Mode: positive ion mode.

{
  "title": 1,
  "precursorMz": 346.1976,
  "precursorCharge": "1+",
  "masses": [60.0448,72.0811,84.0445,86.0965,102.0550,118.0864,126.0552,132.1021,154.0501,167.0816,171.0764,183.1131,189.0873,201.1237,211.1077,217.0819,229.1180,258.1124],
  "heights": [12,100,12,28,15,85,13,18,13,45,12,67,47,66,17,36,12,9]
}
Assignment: [M+H]+ of C15H27N3O6; a weak lead is Glu-Val-Val, CC(C)C(NC(=O)C(NC(=O)C(N)CCC(=O)O)C(C)C)C(=O)O or something close to it. Confidence 0.59. Eluted at 54 s.
Structure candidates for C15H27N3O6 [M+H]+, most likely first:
  Glu-Val-Val, CC(C)C(NC(=O)C(NC(=O)C(N)CCC(=O)O)C(C)C)C(=O)O: 0.59
  other: 0.41
Annotated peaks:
  60.0448 = C2H6NO+
  72.0811 = C4H10N+
  84.0445 = C4H6NO+
  86.0965 = C5H12N+
  102.0550 = C4H8NO2+
  118.0864 = C5H12NO2+
  126.0552 = C6H8NO2+
  132.1021 = C6H14NO2+
  154.0501 = C7H8NO3+
  167.0816 = C8H11N2O2+
  171.0764 = C7H11N2O3+
  183.1131 = C9H15N2O2+
  189.0873 = C7H13N2O4+
  201.1237 = C9H17N2O3+
  211.1077 = C10H15N2O3+
  217.0819 = C8H13N2O5+
  229.1180 = C10H17N2O4+

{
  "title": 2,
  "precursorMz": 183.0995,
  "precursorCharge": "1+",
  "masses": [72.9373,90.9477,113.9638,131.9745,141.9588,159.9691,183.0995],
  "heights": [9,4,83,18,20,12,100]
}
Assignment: Likely inorganic or metal-containing ion. Confidence 0.80. Eluted at 54 s.

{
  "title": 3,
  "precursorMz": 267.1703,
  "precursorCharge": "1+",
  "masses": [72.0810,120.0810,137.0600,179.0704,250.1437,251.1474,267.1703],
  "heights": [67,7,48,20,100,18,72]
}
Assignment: Likely COc1cc(CCC(=O)NCCCCN)ccc1O (C14H22N2O3, [M+H]+). Likely class: Phenols. Confidence 0.76. Eluted at 54 s.
Structure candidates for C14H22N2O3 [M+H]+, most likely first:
  COc1cc(CCC(=O)NCCCCN)ccc1O: 0.76
  other: 0.24
Annotated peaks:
  72.0810 = C4H10N+
  120.0810 = C8H10N+
  137.0600 = C8H9O2+
  179.0704 = C10H11O3+ (C4H12N2 lost)
  250.1437 = C14H20NO3+ (NH3 lost)
  267.1703 = C14H23N2O3+ precursor

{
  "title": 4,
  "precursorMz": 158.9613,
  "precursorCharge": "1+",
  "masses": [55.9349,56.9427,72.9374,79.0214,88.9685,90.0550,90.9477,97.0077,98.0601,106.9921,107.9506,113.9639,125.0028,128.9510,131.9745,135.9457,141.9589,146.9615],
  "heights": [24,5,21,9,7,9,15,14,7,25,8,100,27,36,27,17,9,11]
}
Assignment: Likely inorganic or metal-containing ion. Confidence 0.80. Eluted at 54 s.

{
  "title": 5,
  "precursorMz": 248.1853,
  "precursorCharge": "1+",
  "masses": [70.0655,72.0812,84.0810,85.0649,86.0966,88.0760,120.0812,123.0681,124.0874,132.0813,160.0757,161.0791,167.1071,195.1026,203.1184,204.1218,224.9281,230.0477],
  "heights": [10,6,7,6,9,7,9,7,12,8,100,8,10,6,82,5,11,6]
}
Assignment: Best ion formula, uncertain: C12H26NO4+. This scan alone may not settle the call. Some main peaks are unassigned, so the spectrum may be mixed. Eluted at 56 s.

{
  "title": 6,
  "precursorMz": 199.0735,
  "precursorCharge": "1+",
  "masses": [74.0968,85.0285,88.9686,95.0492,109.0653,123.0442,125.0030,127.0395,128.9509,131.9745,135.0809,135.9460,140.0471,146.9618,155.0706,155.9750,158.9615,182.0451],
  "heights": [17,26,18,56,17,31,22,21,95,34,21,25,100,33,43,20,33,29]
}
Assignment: By mass alone: 155.0706 C8H11O3+, 135.0809 C9H11O+, 127.0395 C6H7O3+, 123.0442 C7H7O2+, 109.0653 C7H9O+, 95.0492 C6H7O+, 85.0285 C4H5O2+, 74.0968 C4H12N+. Eluted at 57 s.

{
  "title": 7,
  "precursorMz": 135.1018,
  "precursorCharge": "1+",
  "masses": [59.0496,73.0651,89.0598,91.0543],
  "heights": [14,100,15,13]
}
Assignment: Likely 2-(2-Ethoxyethoxy)ethanol, CCOCCOCCO (C6H14O3, [M+H]+). Likely class: Organooxygen compounds. Confidence 0.79. Eluted at 58 s.
Structure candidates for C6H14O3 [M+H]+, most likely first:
  2-(2-Ethoxyethoxy)ethanol, CCOCCOCCO: 0.79
  other: 0.21
Annotated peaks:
  59.0496 = C3H7O+ (C3H8O2 lost)
  73.0651 = C4H9O+ (C2H6O2 lost)
  89.0598 = C4H9O2+ (C2H6O lost)

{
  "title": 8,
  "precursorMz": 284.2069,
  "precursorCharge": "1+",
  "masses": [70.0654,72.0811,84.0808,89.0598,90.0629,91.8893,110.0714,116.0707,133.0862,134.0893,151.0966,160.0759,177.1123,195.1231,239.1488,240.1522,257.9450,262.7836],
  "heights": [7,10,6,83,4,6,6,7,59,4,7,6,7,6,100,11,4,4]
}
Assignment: Tentatively 3,6,9,12,15-Pentaoxaheptadecan-1-ol, CCOCCOCCOCCOCCOCCO (C12H26O6, [M+NH4]+). Confidence 0.53. Eluted at 58 s.
Structure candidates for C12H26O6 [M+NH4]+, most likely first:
  3,6,9,12,15-Pentaoxaheptadecan-1-ol, CCOCCOCCOCCOCCOCCO: 0.53
  other: 0.47
Annotated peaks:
  89.0598 = C4H9O2+
  133.0862 = C6H13O3+
  151.0966 = C6H15O4+
  195.1231 = C8H19O5+ (C4H11NO lost)
  239.1488 = C10H23O6+ (C2H7N lost)

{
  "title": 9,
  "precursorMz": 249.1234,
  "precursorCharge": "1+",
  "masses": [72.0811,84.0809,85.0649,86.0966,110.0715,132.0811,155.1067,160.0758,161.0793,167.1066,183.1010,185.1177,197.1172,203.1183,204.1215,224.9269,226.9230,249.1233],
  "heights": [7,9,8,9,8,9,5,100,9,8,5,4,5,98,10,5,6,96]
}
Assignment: Tentatively CC(NCCc1c[nH]c2ccc(O)cc12)C(=O)O (C13H16N2O3, [M+H]+). Confidence 0.59. Eluted at 58 s.
Structure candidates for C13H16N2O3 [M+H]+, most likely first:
  CC(NCCc1c[nH]c2ccc(O)cc12)C(=O)O: 0.59
  CC(O)C(=O)NCCc1c[nH]c2ccc(O)cc12 (in silico): 0.05
  other: 0.36
Annotated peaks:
  72.0811 = C4H10N+
  84.0809 = C5H10N+
  85.0649 = C5H9O+
  86.0966 = C5H12N+
  132.0811 = C9H10N+
  155.1067 = C9H15O2+ (C4H2N2O lost)
  160.0758 = C10H10NO+ (C3H7NO2 lost)
  167.1066 = C10H15O2+ (C3H2N2O lost)
  183.1010 = C10H15O3+ (C3H2N2 lost)
  203.1183 = C12H15N2O+ (CH2O2 lost)
  249.1233 = C13H17N2O3+ precursor

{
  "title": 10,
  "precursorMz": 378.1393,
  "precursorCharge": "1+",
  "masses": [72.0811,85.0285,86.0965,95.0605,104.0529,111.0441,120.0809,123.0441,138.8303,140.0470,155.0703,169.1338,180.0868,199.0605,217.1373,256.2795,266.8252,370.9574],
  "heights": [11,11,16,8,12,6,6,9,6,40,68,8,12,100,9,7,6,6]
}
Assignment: Likely Glucosyringic acid, COc1cc(C(=O)O)cc(OC)c1OC1OC(CO)C(O)C(O)C1O or a close isomer (C15H20O10, [M+NH4]+). Likely class: Tannins. Confidence 0.85. Eluted at 59 s.
Structure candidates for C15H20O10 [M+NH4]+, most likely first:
  Benzoic acid + 1O, 2MeO, O-Hex, COc1cc(C(=O)OC2OC(CO)C(O)C(O)C2O)cc(OC)c1O: 0.16
  Glucosyringic acid, COc1cc(C(=O)O)cc(OC)c1OC1OC(CO)C(O)C(O)C1O: 0.09
  other: 0.75
Annotated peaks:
  85.0285 = C4H5O2+
  111.0441 = C6H7O2+
  123.0441 = C7H7O2+
  140.0470 = C7H8O3+•
  155.0703 = C8H11O3+
  180.0868 = C6H14NO5+
  199.0605 = C9H11O5+

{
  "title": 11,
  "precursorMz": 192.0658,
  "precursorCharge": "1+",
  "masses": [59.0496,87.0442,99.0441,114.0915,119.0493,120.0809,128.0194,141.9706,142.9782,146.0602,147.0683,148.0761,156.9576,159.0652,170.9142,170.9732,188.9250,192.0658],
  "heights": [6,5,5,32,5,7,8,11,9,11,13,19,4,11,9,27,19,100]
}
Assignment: Ion formula C10H10NO3+; adduct and structure open. This scan alone may not settle the call. Eluted at 59 s.

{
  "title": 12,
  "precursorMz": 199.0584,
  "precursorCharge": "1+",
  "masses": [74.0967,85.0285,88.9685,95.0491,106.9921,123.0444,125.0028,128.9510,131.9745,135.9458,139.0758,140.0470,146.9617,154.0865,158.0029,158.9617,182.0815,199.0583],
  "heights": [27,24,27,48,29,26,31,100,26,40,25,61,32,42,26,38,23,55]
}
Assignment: Likely inorganic or metal-containing ion. This scan alone may not settle the call. Confidence 0.78. Eluted at 59 s.

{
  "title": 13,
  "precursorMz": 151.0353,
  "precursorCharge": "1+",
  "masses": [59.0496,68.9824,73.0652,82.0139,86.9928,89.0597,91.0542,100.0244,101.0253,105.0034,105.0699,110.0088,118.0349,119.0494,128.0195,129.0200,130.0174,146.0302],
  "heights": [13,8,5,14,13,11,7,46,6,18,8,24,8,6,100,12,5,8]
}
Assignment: Likely magnesium adduct ion: MgC5H7N2O2+. Confidence 0.79. Eluted at 60 s.

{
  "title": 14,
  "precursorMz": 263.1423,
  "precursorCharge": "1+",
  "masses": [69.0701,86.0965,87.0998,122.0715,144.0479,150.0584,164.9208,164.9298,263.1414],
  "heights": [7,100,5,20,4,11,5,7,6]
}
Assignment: Likely Leu-met, CSCCC(NC(=O)C(N)CC(C)C)C(=O)O or a close isomer (C11H22N2O3S, [M+H]+). Confidence 0.77. Eluted at 62 s.
Structure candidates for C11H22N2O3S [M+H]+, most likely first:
  Leu-met, CSCCC(NC(=O)C(N)CC(C)C)C(=O)O: 0.42
  H-Ile-Met-OH, CCC(C)C(N)C(=O)NC(CCSC)C(=O)O: 0.08
  other: 0.50
Annotated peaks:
  69.0701 = C5H9+
  86.0965 = C5H12N+
  144.0479 = C6H10NOS+
  150.0584 = C5H12NO2S+
  263.1414 = C11H23N2O3S+ precursor

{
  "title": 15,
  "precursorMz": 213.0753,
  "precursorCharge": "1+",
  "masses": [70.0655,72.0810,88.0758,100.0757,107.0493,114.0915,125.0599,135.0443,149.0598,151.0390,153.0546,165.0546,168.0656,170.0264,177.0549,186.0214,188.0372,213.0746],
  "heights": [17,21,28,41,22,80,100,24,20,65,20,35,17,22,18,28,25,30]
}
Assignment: Losses from the precursor: 2 H2O to 177.0549, C2H4O2 to 153.0546, CH2O2 + H2O to 149.0598. By mass alone: 168.0656 C8H10NO3+, 153.0546 C8H9O3+, 125.0599 C7H9O2+, 107.0493 C7H7O+, 70.0655 C4H8N+. Often a marker: 70.0655 (proline immonium); isomers are possible. Eluted at 63 s.

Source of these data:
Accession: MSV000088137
